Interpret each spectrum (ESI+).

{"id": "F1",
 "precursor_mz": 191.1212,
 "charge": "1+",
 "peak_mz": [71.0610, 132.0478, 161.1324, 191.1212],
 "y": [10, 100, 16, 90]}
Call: Mass differences fit C3H9N to 132.0478. By mass alone: 71.0610 C3H7N2+. Tentative formulas, best first: C8H19N2OS+ (score 0.31, explains 38%). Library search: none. Eluted at 1.6 min.

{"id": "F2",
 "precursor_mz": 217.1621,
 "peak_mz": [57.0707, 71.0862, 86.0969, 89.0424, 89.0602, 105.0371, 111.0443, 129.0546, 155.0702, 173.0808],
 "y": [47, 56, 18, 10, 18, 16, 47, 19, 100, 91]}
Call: By mass alone: 71.0862 C5H11+. No confident formula. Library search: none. Eluted at 2.4 min.

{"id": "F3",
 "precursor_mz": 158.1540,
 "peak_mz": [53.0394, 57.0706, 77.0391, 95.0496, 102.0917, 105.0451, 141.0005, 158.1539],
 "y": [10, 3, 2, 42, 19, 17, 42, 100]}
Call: C9H20NO+; most likely C9H19NO as [M+H]+. No structure assigned. Eluted at 2.7 min.

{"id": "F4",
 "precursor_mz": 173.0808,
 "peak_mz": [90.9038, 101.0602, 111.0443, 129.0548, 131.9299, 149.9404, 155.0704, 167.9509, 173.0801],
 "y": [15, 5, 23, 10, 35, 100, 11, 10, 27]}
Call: Mass differences fit H2O to 155.0704. By mass alone: 155.0704 C8H11O3+, 129.0548 C6H9O3+, 111.0443 C6H7O2+. No confident formula. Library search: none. Eluted at 3.2 min.

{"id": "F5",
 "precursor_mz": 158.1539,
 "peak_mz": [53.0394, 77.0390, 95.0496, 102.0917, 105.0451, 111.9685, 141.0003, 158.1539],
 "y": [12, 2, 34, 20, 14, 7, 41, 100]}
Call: C9H20NO+; most likely C9H19NO as [M+H]+. No structure assigned. Eluted at 2.1 min.

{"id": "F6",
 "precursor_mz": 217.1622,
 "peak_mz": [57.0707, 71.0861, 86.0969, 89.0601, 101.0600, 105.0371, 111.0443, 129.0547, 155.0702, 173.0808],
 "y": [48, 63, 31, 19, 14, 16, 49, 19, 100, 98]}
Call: By mass alone: 71.0861 C5H11+. No confident formula. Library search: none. Eluted at 1.9 min.

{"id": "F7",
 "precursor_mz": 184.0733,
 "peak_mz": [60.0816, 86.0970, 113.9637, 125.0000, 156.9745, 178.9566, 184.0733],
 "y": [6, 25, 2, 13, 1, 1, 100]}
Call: Composition C5H15NO4P+; not identified further. (p = 1.00). Eluted at 2.0 min.
Possible structures for C5H14NO4P [M]+ (probability): 0.47 Phosphocholine, C[N+](C)(C)CCOP(=O)([O-])O | 0.53 not listed
Peak formulas, by exact mass: 184.0733 precursor | 125.0000 C2H6O4P+ (C3H9N lost) | 86.0970 C5H12N+ (H3PO4 lost) | 60.0816 C3H10N+

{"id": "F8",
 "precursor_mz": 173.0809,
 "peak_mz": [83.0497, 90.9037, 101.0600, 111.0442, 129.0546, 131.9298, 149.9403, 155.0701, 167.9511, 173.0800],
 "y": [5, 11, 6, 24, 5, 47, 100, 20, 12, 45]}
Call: Mass differences fit H2O to 155.0701. By mass alone: 111.0442 C6H7O2+, 101.0600 C5H9O2+. No confident formula. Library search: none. Eluted at 2.7 min.

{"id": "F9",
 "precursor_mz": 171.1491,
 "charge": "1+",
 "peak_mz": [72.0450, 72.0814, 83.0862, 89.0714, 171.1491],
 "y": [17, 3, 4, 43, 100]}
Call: C9H19N2O+; most likely C9H18N2O as [M+H]+. No structure assigned. (p = 0.89). Eluted at 1.7 min.
Possible structures for C9H18N2O [M+H]+ (probability): 0.14 3-Cyclohexyl-1,1-dimethylurea, CN(C)C(=O)NC1CCCCC1 | 0.86 not listed
Peak formulas, by exact mass: 171.1491 precursor | 89.0714 C3H9N2O+ (C6H10 lost) | 83.0862 C6H11+ (C3H8N2O lost) | 72.0814 C4H10N+ (C5H9NO lost) | 72.0450 C3H6NO+ (C6H13N lost)

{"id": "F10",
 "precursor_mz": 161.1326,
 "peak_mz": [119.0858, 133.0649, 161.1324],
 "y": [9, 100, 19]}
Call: Composition C12H17+; not identified further. Eluted at 2.6 min.

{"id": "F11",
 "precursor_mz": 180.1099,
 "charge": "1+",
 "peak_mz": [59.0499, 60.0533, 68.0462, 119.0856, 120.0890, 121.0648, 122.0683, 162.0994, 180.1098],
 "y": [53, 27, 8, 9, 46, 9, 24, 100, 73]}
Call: Composition C11H15O2+; not identified further. What was isolated is the M+1 isotope of that ion. Eluted at 1.8 min.

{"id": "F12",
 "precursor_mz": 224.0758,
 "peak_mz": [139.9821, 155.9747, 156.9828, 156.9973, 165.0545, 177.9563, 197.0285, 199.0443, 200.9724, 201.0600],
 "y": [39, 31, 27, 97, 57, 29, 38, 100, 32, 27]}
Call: No confident formula. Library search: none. Eluted at 1.6 min.

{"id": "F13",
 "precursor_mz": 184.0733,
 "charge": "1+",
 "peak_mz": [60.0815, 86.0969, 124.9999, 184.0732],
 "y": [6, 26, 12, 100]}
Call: Composition C5H15NO4P+; not identified further. (p = 1.00). Eluted at 1.5 min.
Possible structures for C5H14NO4P [M]+ (probability): 0.48 Phosphocholine, C[N+](C)(C)CCOP(=O)([O-])O | 0.52 not listed
Peak formulas, by exact mass: 184.0732 precursor | 124.9999 C2H6O4P+ (C3H9N lost) | 86.0969 C5H12N+ (H3PO4 lost) | 60.0815 C3H10N+

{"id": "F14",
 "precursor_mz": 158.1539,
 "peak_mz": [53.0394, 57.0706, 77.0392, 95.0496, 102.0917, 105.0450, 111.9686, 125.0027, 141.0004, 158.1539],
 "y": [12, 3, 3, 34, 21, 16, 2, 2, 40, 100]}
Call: C9H20NO+; most likely C9H19NO as [M+H]+. No structure assigned. Eluted at 3.2 min.

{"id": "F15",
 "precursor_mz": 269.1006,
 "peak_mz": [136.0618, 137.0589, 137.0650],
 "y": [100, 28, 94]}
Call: Mass differences fit C5H8O4 to 137.0589. By mass alone: 136.0618 C5H6N5+. Commonly read as 136.0618 (protonated adenine), though other structures fit. No confident formula. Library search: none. Eluted at 1.5 min.

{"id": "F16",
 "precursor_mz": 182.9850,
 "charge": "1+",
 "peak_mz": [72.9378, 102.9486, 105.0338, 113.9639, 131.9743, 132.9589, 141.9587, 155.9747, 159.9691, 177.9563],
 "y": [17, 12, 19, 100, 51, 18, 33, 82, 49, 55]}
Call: Likely inorganic or metal-containing ion. (p = 0.80). Eluted at 2.3 min.

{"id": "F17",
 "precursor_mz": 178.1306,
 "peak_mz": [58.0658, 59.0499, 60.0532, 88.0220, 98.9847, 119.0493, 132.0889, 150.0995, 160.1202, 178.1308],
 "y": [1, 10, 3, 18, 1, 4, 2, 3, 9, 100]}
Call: Composition C12H17O+; not identified further. What was isolated is the M+1 isotope of that ion. Eluted at 2.3 min.

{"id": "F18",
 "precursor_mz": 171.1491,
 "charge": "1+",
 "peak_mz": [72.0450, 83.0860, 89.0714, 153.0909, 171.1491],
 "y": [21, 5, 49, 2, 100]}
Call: C9H19N2O+; most likely C9H18N2O as [M+H]+. No structure assigned. (p = 0.90). Eluted at 3.3 min.
Possible structures for C9H18N2O [M+H]+ (probability): 0.14 3-Cyclohexyl-1,1-dimethylurea, CN(C)C(=O)NC1CCCCC1 | 0.86 not listed
Peak formulas, by exact mass: 171.1491 precursor | 89.0714 C3H9N2O+ (C6H10 lost) | 83.0860 C6H11+ (C3H8N2O lost) | 72.0450 C3H6NO+ (C6H13N lost)

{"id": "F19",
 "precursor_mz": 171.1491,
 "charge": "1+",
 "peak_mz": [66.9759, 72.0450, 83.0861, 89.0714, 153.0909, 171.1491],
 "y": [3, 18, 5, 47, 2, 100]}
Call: [M+H]+ of C9H18N2O; a weak lead is 3-Cyclohexyl-1,1-dimethylurea, CN(C)C(=O)NC1CCCCC1 or something close to it. (p = 0.57). Eluted at 2.7 min.
Possible structures for C9H18N2O [M+H]+ (probability): 0.33 3-Cyclohexyl-1,1-dimethylurea, CN(C)C(=O)NC1CCCCC1 | 0.67 not listed
Peak formulas, by exact mass: 171.1491 precursor | 89.0714 C3H9N2O+ (C6H10 lost) | 83.0861 C6H11+ (C3H8N2O lost) | 72.0450 C3H6NO+ (C6H13N lost)

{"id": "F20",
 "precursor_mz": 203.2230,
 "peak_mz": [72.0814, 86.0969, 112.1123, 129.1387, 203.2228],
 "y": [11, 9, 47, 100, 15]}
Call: C10H27N4+; most likely C10H26N4 as [M+H]+. No structure assigned. (p = 0.99). Eluted at 1.5 min.
Possible structures for C10H26N4 [M+H]+ (probability): 0.30 Spermine, NCCCNCCCCNCCCN | 0.70 not listed
Peak formulas, by exact mass: 203.2228 precursor | 129.1387 C7H17N2+ (C3H10N2 lost) | 86.0969 C5H12N+ | 72.0814 C4H10N+

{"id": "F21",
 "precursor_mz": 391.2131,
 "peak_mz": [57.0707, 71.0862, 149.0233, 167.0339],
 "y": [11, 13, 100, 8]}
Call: By mass alone: 149.0233 C8H5O3+, 71.0862 C5H11+. Commonly read as 149.0233 (phthalate), though other structures fit. No confident formula. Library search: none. Eluted at 1.5 min.

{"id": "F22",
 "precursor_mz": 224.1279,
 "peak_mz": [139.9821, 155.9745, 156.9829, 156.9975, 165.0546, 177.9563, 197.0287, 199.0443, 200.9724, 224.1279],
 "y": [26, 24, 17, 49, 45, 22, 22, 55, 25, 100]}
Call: Ion formula probably C12H18NO3+. The call may need more than this one scan. Some main peaks are unassigned, so the spectrum may be mixed. Eluted at 2.5 min.

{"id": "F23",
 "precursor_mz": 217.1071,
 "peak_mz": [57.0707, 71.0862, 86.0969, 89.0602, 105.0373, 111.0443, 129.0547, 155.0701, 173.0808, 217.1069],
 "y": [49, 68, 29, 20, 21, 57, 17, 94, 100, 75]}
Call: By mass alone: 129.0547 C6H9O3+, 111.0443 C6H7O2+, 89.0602 C4H9O2+, 86.0969 C5H12N+, 71.0862 C5H11+. Commonly read as 89.0602 (polyethylene glycol unit), 86.0969 (leucine or isoleucine immonium), though other structures fit. No confident formula. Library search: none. Eluted at 1.8 min.

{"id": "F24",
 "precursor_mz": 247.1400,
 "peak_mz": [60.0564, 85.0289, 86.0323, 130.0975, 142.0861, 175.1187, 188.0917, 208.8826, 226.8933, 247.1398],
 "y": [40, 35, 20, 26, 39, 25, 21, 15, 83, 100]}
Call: Ion formula probably C9H19N4O4+. (p = 0.77). Eluted at 1.5 min.
Peak formulas, by exact mass: 247.1398 precursor | 188.0917 C8H14NO4+ (CH5N3 lost) | 175.1187 C6H15N4O2+ (C3H4O2 lost) | 142.0861 C7H12NO2+ | 130.0975 C5H12N3O+ | 85.0289 C4H5O2+

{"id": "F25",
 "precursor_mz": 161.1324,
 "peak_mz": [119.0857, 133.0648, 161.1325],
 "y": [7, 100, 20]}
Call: Composition C12H17+; not identified further. Eluted at 1.4 min.

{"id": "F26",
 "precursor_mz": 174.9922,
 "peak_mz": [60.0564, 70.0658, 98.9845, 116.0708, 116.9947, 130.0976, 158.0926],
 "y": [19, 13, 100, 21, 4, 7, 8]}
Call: No confident formula. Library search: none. Eluted at 1.4 min.

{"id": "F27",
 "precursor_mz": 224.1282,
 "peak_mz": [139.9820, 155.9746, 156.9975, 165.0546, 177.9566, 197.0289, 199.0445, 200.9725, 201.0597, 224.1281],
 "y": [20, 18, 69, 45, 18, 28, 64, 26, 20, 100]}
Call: Ion formula probably C12H18NO3+. The call may need more than this one scan. Some main peaks are unassigned, so the spectrum may be mixed. Eluted at 1.9 min.

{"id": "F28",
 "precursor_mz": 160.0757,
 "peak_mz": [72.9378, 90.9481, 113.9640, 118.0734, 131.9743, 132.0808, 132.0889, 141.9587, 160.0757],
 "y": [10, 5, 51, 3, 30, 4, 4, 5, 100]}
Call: Ion formula probably C10H10NO+. The call may need more than this one scan. Eluted at 1.6 min.

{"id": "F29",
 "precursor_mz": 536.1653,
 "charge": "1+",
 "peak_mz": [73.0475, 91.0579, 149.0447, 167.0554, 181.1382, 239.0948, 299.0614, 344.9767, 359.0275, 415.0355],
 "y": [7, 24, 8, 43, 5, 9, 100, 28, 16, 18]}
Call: Likely siloxane background ion. (p = 0.95). Eluted at 1.9 min.

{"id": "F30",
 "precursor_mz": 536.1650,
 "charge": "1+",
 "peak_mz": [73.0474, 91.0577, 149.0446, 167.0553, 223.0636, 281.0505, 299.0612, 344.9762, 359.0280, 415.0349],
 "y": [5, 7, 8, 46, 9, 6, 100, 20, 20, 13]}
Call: Likely siloxane background ion. (p = 0.95). Eluted at 2.4 min.

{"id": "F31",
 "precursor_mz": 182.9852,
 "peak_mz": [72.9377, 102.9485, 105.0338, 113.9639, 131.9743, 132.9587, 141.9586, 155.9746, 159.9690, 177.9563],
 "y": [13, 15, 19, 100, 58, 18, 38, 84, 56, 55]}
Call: Likely inorganic or metal-containing ion. (p = 0.80). Eluted at 1.8 min.

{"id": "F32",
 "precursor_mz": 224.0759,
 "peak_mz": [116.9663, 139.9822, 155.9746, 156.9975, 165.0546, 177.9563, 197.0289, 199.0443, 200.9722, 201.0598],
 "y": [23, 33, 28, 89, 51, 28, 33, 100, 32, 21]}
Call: No confident formula. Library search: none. Eluted at 2.7 min.

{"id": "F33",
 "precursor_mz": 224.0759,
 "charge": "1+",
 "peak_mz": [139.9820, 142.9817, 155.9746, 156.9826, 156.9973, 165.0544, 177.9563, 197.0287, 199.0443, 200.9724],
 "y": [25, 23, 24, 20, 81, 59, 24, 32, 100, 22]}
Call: No confident formula. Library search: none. Eluted at 3.2 min.

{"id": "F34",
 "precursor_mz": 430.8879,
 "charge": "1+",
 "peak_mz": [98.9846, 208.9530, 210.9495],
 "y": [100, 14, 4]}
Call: Likely inorganic or metal-containing ion. (p = 0.80). Eluted at 3.0 min.

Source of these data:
Species named by the depositors: Bathymodiolus antarcticus|1684310
Instrument: Q Exactive
Preparation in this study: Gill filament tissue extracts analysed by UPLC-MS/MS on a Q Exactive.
Study design: Spatial metabolomics of deep-sea mussel gill tissue hosting intracellular symbiotic bacteria. The UPLC-MS/MS assay profiles gill filament extracts from several Bathymodiolus and related mussel species, alongside blanks.
Run details: material: gill filament
Dataset: MetaboLights MTBLS746 - GNPS Spatial metabolomics of in situ, host-microbe interactions (UPLC-MS/MS assay)
